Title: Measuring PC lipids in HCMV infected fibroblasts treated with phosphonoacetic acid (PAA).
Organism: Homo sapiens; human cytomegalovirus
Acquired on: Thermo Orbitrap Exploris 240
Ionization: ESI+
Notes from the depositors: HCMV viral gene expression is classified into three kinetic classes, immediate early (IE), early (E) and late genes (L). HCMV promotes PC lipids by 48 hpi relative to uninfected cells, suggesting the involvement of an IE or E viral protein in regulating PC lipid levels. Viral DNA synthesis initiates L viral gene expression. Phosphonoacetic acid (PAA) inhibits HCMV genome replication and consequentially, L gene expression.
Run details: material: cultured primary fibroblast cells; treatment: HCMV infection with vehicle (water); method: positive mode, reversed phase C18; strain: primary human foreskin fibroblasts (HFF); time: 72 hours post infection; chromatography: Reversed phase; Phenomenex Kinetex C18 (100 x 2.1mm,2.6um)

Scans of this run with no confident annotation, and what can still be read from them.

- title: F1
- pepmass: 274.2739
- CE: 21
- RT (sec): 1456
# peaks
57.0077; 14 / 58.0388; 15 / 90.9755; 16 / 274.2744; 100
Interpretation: Best ion formula, uncertain: C16H36NO2+.

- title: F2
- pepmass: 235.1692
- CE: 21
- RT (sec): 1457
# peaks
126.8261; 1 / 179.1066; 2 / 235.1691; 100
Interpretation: Mass differences fit C4H8 to 179.1066. The ion is C15H23O2+. A better scan would help confirm this. (p = 0.91)

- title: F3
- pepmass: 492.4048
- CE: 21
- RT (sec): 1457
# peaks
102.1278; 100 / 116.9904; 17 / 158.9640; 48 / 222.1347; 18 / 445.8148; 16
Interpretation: [M+H]+ of C30H53NO4; a weak lead is CCCCCCNC(=O)CCC(C)C1CCC2C3C(O)CC4CC(O)CCC4(C)C3CC(O)C12C or something close to it. A better scan would help confirm this. (p = 0.67).
Structure candidates for C30H53NO4 [M+H]+, most likely first: CCCCCCNC(=O)CCC(C)C1CCC2C3C(O)CC4CC(O)CCC4(C)C3CC(O)C12C, p=36%; CCCCCCNC(=O)CCC(C)C1CCC2C3C(O)C(O)C4CC(O)CCC4(C)C3CCC12C (in silico), p=5%; something else, p=59%

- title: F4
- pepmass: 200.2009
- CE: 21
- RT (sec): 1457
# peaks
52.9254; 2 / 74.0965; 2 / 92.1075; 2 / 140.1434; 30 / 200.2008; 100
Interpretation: Fragments: 140.1434 C9H18N+, 74.0965 C4H12N+. C12H26NO+; most likely C12H25NO as [M+H]+. No structure assigned. (p = 0.72)

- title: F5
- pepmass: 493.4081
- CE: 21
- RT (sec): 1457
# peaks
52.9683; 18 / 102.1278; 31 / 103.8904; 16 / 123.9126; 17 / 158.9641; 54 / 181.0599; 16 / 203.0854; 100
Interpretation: Best ion formula, uncertain: C30H54NO4+. What was isolated is the M+1 isotope of that ion. The spectrum may be mixed.

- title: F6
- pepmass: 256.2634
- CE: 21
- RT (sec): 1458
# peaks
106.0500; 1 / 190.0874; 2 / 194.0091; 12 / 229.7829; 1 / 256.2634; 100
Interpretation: Best ion formula, uncertain: C16H34NO+.

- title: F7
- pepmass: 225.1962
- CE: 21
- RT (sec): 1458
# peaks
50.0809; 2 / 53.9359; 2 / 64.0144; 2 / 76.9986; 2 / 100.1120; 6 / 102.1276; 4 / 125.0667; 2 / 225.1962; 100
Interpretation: Assigned ions: 102.1276 C6H16N+, 100.1120 C6H14N+. Tentatively Dicyclohexylurea, O=C(NC1CCCCC1)NC1CCCCC1 (C13H24N2O, [M+H]+). (p = 0.53).
Structure candidates for C13H24N2O [M+H]+, most likely first: Dicyclohexylurea, O=C(NC1CCCCC1)NC1CCCCC1, p=53%; something else, p=47%

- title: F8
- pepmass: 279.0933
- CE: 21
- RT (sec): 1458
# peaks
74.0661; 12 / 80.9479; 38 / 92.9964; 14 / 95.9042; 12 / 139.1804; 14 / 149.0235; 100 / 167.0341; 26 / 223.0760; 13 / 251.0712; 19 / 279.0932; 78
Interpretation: Best ion formula, uncertain: C18H16OP+. A better scan would help confirm this. Some main peaks are unassigned, so the spectrum may be mixed. The spectrum may be mixed.

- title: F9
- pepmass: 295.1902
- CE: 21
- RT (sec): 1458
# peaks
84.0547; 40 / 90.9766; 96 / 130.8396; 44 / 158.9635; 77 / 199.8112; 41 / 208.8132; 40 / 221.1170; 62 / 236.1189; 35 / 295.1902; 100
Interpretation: Best ion formula, uncertain: C17H27O4+. Another ion of the same compound would help confirm this. Some main peaks are unassigned, so the spectrum may be mixed. The spectrum may be mixed.

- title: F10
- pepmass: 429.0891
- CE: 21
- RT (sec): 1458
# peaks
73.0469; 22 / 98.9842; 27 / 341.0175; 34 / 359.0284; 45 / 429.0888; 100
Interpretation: Reads as siloxane background ion. (p = 0.95) The spectrum may be mixed.

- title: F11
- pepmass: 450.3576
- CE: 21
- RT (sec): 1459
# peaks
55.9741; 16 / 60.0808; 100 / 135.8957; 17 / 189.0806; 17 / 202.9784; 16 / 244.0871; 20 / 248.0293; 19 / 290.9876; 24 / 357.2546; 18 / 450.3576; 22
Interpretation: Best ion formula, uncertain: C27H48NO4+. A better scan would help confirm this.

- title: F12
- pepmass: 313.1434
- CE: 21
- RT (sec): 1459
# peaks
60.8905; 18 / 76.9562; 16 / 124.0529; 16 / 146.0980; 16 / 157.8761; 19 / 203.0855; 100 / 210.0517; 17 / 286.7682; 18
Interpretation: Best ion formula, uncertain: C19H21O4+.

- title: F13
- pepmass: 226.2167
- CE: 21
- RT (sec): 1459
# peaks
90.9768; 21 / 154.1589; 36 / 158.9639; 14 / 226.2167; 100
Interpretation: Best ion formula, uncertain: C14H28NO+. (p = 0.71) The spectrum may be mixed.

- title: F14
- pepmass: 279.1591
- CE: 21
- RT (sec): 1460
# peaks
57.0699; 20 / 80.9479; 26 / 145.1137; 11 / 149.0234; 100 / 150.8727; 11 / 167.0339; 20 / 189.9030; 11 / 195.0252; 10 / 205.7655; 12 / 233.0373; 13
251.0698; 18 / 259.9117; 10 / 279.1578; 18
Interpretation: Fragments: 167.0339 C8H7O4+, 149.0234 C8H5O3+, 57.0699 C4H9+. C16H23O4+; most likely C16H22O4 as [M+H]+. No structure assigned. Class: Benzene and substituted derivatives. (p = 0.81).
Structure candidates for C16H22O4 [M+H]+, most likely first: Octyl hydrogen phthalate, CCCCCCCCOC(=O)c1ccccc1C(=O)O, p=13%; Diisobutyl phthalate, CC(C)COC(=O)c1ccccc1C(=O)OCC(C)C, p=5%; O=C1CCC2(CC1)OOC1(O2)C2CC3CC(C2)CC1C3, p=3%; something else, p=79%

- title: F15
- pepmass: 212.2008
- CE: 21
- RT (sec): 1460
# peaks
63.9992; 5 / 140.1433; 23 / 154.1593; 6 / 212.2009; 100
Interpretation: Peaks explained: 154.1593 C10H20N+, 140.1433 C9H18N+. C13H26NO+; most likely C13H25NO as [M+H]+. No structure assigned. (p = 0.87)

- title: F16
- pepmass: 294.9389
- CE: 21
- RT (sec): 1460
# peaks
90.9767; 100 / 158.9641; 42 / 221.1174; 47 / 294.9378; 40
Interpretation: Probably not a sample metabolite as such: salt cluster ion, C4H4O8Na5+. (p = 0.96)

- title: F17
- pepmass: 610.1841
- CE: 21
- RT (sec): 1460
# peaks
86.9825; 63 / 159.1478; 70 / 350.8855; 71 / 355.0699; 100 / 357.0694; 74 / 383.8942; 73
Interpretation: Reads as siloxane background ion. A better scan would help confirm this. (p = 0.93)

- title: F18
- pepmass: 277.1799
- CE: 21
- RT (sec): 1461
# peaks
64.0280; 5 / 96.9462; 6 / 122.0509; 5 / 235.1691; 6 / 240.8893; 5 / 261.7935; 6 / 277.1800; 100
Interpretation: Mass differences fit C2H2O to 235.1691. Best ion formula, uncertain: C17H25O3+. A better scan would help confirm this.

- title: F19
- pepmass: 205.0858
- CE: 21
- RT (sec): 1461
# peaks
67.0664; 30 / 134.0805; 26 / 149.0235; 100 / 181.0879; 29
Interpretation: Mass differences fit C4H8 to 149.0235. Best ion formula, uncertain: C12H13O3+. (p = 0.68)
